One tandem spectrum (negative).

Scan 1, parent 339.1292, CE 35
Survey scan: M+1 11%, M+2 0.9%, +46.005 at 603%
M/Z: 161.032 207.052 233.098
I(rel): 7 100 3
ann: - [C7H11O7-] -
-> C13H23O10-; most likely C13H24O10 as [M-H]-. No structure assigned. This scan alone may not settle the call. Estimated probability 0.81. tR 1489 s.

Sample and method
Listed for the study as a whole: Petroselinum crispum, blank sample
Acquired on: LTQ-FT (Thermo Fisher Scientific)
Sample: treatment: cultivation shelf grown; tissue: shoot; cultivar: Paramount; organism: Petroselinum crispum
Study: LC-MS analysis of parsley
